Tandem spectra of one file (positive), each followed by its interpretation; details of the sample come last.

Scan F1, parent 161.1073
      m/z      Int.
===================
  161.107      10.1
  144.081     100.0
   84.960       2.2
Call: Precursor loses NH3 to 144.081. Likely formula C10H12N2 ([M+H]+, ion C10H13N2+). Class: Indoles and derivatives. A better scan would help confirm this. RT = 68 s.
Chance of each structure for C10H12N2 [M+H]+: Tryptamine, NCCc1c[nH]c2ccccc12 0.31; (2-methyl-3H-indol-5-yl)methanamine, CC1=Nc2ccc(CN)cc2C1 0.04; none of these 0.65

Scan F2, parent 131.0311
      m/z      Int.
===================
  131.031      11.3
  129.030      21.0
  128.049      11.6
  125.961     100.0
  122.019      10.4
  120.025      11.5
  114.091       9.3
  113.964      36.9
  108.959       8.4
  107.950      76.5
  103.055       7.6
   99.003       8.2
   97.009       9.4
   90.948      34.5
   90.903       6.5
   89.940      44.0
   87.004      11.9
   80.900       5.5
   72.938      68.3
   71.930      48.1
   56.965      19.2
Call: No annotation. RT = 126 s

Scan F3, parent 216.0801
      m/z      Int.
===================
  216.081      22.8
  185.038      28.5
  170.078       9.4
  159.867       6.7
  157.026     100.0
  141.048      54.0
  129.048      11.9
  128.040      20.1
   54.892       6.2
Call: Precursor loses CH5N to 185.038, C2H5NO2 to 141.048. Ion formula C8H14N3O2S+; adduct and structure open. A better scan would help confirm this. RT = 117 s

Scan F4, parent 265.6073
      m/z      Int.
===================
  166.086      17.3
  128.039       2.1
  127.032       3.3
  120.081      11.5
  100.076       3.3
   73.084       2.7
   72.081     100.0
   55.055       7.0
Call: No annotation. RT = 117 s

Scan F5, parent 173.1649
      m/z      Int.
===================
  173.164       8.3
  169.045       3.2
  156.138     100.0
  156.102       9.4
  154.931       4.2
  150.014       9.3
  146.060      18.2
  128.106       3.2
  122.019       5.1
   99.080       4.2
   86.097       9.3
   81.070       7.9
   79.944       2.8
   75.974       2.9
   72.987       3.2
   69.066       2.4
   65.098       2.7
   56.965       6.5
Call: Precursor loses NH3 to 156.138. Likely formula C9H20N2O ([M+H]+, ion C9H21N2O+). A better scan would help confirm this. RT = 67 s

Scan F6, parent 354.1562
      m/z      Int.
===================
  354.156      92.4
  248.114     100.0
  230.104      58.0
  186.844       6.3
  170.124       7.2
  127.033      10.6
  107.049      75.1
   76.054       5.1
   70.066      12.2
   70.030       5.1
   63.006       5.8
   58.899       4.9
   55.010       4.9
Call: Fragments with one fitting formula: 107.049 C7H7O+, 70.066 C4H8N+. RT = 130 s

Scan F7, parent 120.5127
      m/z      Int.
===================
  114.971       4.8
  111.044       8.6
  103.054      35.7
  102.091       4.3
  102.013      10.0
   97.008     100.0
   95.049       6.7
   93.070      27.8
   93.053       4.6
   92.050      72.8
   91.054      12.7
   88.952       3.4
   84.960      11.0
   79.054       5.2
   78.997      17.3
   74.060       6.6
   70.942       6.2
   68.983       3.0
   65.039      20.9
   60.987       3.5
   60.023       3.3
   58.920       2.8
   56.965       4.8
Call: No annotation. RT = 117 s

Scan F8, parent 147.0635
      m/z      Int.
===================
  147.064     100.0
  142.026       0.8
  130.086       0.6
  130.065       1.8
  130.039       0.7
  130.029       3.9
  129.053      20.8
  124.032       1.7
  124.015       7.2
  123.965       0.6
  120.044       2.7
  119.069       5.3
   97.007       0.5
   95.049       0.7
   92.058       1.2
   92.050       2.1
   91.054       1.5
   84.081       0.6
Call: Precursor loses H2O to 129.053, CO to 119.069. Ion formula probably C9H8NO+. What was isolated is the M+1 isotope of that ion. RT = 124 s

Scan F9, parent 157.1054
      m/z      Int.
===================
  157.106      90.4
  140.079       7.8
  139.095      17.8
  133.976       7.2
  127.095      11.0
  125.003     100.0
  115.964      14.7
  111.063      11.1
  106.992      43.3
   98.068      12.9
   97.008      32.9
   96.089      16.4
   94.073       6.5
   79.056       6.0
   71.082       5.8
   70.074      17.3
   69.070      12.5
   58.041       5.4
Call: Precursor loses H2O to 139.095, CH2O to 127.095, C2H6O to 111.063. Ion formula probably C8H14NO2+. What was isolated is the M+1 isotope of that ion. RT = 99 s

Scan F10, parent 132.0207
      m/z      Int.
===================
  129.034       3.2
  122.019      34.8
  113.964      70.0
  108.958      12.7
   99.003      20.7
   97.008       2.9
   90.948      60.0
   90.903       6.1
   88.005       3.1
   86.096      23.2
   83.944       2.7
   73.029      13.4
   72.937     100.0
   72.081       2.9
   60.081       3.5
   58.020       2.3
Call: Not annotated. RT = 115 s

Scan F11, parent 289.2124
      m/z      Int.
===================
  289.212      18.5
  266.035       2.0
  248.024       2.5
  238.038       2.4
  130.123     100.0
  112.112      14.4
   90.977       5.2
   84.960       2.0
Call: Assigned ions: 130.123 C7H16NO+, 112.112 C7H14N+. Likely formula C14H28N2O4 ([M+H]+, ion C14H29N2O4+). RT = 131 s

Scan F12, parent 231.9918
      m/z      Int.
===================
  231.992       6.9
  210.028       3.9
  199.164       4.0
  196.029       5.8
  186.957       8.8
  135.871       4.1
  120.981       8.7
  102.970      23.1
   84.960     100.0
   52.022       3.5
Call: Likely inorganic or metal-containing ion. RT = 118 s

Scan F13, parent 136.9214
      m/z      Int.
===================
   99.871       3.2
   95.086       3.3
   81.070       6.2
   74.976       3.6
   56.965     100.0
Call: Precursor loses SO3 to 56.965. RT = 78 s

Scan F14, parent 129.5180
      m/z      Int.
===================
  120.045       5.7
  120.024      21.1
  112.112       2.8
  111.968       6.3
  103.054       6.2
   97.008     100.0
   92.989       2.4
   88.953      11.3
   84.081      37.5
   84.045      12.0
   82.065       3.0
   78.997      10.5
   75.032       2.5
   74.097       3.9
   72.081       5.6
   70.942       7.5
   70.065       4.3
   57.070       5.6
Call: Unassigned. RT = 119 s

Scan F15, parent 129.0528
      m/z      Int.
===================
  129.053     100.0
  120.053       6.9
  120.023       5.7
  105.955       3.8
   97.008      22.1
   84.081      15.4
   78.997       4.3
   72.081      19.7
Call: Not annotated. RT = 127 s

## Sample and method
Source given for the study: environmental samples
Acquired on: Q Exactive
Study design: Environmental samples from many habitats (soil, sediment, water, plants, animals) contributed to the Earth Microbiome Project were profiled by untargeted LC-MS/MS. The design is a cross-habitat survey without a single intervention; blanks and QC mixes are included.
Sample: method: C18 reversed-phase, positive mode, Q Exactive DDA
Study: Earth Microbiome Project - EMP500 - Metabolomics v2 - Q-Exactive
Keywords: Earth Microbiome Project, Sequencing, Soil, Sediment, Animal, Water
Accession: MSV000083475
